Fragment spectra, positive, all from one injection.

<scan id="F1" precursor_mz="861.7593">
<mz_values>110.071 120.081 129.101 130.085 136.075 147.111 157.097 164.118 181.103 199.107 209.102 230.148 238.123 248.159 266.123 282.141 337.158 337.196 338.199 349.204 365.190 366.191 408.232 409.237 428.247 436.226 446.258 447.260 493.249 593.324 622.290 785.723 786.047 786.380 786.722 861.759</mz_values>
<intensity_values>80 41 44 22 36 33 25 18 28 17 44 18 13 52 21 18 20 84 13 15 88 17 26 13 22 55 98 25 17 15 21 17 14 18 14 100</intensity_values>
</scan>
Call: Mass differences fit C2H5NO2 to 786.722. Fragments with one fitting formula: 147.111 C6H15N2O2+, 120.081 C8H10N+. Possible markers: 120.081 (phenylalanine immonium). Observed at 5.5 min.

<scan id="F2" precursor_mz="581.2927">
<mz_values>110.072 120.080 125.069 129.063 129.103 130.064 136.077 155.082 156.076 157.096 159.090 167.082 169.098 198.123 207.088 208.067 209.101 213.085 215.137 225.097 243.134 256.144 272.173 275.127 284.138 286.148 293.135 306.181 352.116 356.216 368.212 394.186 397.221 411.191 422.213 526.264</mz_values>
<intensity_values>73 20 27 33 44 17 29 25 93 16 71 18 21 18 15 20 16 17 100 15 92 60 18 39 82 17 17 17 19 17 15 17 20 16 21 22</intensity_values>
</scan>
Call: Fragments with one fitting formula: 120.080 C8H10N+. Possible markers: 120.080 (phenylalanine immonium). Observed at 4.9 min.

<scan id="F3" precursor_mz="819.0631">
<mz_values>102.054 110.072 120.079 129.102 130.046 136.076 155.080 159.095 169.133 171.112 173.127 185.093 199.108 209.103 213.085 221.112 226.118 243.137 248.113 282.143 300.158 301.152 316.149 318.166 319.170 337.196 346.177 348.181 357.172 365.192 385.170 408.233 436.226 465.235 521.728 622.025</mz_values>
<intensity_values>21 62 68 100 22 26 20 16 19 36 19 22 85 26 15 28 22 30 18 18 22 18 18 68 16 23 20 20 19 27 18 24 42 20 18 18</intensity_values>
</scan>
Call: Fragments with one fitting formula: 136.076 C8H10NO+, 102.054 C4H8NO2+. Possible markers: 136.076 (tyrosine immonium). Observed at 5.8 min.

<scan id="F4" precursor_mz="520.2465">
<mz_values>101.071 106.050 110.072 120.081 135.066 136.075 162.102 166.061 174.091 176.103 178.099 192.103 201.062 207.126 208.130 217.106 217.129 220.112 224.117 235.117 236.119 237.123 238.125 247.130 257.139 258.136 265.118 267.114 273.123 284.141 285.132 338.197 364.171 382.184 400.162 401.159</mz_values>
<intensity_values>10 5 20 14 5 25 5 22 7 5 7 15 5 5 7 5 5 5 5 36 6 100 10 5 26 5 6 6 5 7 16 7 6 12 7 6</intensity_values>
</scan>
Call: Fragments with one fitting formula: 120.081 C8H10N+, 101.071 C4H9N2O+. Observed at 5.1 min.

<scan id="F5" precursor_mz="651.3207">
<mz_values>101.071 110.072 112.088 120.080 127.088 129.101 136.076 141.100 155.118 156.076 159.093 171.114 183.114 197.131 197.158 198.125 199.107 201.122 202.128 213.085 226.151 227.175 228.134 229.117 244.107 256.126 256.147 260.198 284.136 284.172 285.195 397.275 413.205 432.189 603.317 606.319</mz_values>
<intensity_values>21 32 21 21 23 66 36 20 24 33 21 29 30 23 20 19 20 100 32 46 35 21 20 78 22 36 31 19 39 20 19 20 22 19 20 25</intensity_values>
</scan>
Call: Mass differences fit CH4S to 603.317. Fragments with one fitting formula: 101.071 C4H9N2O+. Observed at 4.8 min.

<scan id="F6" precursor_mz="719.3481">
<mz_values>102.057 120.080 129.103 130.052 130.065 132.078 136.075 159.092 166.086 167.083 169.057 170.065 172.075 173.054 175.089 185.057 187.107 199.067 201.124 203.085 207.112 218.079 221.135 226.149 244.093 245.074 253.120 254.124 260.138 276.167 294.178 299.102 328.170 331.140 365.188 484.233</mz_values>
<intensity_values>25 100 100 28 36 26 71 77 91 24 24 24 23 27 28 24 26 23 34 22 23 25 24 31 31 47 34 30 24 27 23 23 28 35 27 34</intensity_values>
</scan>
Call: Fragments with one fitting formula: 173.054 C6H9N2O4+, 130.065 C9H8N+. Possible markers: 130.065 (indole methylene). Observed at 6.1 min.

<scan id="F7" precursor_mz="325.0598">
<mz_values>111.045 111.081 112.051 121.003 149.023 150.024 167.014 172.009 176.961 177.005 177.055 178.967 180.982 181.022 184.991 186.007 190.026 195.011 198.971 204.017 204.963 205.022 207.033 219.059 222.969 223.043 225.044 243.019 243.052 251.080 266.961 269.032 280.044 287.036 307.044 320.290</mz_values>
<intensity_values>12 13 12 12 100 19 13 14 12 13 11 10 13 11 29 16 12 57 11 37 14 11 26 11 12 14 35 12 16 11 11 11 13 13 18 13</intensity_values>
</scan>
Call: Fragments with one fitting formula: 111.081 C7H11O+. Observed at 6.9 min.

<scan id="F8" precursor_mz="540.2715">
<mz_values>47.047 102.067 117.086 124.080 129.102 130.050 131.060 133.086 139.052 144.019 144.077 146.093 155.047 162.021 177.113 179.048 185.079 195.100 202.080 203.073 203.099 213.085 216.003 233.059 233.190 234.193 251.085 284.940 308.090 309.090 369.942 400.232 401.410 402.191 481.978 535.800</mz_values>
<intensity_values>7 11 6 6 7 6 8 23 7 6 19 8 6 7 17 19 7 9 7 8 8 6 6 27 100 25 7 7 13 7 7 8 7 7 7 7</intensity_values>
<annotation>"" "" "" "" "" "C5H8NO3+" "C8H7N2+" "" "" "" "C5H10N3O2+" "" "C3H11N2O3S+" "C5H8NO3S+" "" "" "" "C11H15O3+" "" "C9H15O3S+" "" "C9H13N2O4+" "" "" "C16H25O+" "" "" "" "C10H18N3O6S+" "C14H17N2O4S+" "" "" "" "" "" ""</annotation>
</scan>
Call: Ion formula probably C26H42N3O7S+. This scan alone may not settle the call. Observed at 6.4 min.

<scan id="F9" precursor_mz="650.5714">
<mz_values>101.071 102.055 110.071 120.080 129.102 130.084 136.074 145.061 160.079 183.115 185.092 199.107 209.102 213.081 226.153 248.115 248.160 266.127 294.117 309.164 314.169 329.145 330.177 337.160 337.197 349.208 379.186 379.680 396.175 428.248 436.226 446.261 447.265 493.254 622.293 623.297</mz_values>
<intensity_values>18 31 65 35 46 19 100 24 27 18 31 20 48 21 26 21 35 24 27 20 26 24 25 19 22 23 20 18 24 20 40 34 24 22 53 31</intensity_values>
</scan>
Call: Fragments with one fitting formula: 102.055 C4H8NO2+, 101.071 C4H9N2O+. Observed at 5.0 min.

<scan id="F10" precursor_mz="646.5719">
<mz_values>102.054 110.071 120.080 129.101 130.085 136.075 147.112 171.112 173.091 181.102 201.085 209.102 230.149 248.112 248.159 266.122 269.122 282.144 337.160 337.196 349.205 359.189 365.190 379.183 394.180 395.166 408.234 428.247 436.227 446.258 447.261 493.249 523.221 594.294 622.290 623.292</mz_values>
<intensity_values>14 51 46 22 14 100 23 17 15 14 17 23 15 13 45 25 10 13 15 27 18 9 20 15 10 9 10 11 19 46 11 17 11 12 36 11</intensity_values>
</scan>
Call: Fragments with one fitting formula: 120.080 C8H10N+, 102.054 C4H8NO2+. Possible markers: 120.080 (phenylalanine immonium). Observed at 5.5 min.

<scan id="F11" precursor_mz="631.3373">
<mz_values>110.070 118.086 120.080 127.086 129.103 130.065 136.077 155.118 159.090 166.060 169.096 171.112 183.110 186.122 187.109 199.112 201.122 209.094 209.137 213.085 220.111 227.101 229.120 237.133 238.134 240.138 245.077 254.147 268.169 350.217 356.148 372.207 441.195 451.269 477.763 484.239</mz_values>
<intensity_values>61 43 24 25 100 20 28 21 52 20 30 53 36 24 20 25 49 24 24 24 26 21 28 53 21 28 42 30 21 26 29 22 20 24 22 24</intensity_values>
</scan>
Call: Fragments with one fitting formula: 130.065 C9H8N+, 120.080 C8H10N+, 118.086 C5H12NO2+. Possible markers: 130.065 (indole methylene), 120.080 (phenylalanine immonium). Observed at 5.0 min.

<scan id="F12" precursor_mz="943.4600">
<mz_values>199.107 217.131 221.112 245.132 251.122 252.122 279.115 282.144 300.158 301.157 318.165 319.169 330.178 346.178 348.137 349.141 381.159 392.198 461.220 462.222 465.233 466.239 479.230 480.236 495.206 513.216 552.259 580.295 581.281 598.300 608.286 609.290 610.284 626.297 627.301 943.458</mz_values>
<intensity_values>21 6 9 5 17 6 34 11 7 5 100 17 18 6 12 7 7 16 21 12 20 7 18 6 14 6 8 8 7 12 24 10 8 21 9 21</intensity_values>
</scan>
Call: Ion formula probably C45H67N8O12S+. Observed at 5.2 min.

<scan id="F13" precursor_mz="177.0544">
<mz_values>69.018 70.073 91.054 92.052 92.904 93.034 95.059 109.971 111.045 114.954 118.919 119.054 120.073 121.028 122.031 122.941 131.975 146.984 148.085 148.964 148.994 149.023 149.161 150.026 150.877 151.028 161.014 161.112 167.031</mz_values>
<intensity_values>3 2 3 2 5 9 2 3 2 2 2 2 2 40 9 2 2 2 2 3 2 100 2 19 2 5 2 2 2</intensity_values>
<annotation>"" "" "" "" "" "C6H5O+ (loss of C4H4O2)" "" "" "" "" "" "" "" "C7H5O2+ (loss of C3H4O)" "" "" "" "" "" "" "" "C8H5O3+ (loss of C2H4)" "" "" "" "" "" "" ""</annotation>
</scan>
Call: The ion is C10H9O3+. This scan alone may not settle the call. Observed at 7.3 min.
Chance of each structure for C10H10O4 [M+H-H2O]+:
Monoethyl phthalate, CCOC(=O)c1ccccc1C(=O)O, p=0.32
none of these, p=0.68

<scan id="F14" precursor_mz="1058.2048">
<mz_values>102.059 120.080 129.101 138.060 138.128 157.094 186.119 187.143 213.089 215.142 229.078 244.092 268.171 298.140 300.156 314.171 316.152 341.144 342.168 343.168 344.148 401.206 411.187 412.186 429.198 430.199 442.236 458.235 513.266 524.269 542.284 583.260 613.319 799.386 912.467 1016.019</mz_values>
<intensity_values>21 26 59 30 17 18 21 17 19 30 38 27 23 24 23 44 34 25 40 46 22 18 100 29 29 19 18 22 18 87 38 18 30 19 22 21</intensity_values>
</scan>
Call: Fragments with one fitting formula: 138.128 C9H16N+, 120.080 C8H10N+. Possible markers: 120.080 (phenylalanine immonium). Observed at 6.3 min.

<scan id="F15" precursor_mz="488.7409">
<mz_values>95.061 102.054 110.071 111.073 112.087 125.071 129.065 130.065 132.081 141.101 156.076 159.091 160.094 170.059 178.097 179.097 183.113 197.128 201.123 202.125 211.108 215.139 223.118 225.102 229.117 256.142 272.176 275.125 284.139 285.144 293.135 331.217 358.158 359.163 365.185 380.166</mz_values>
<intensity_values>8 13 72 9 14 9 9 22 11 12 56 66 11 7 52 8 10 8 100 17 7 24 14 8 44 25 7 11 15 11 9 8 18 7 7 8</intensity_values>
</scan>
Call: Fragments with one fitting formula: 132.081 C9H10N+, 130.065 C9H8N+, 125.071 C6H9N2O+, 102.054 C4H8NO2+, 95.061 C5H7N2+. Possible markers: 130.065 (indole methylene). Observed at 4.8 min.

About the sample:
Organism or sample type: Homo sapiens
Acquired on: maXis
Material: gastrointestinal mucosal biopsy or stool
Method: aqueous extract, maXis
Dataset: Human dataset
Keywords: Human, Gastrointestinal tract
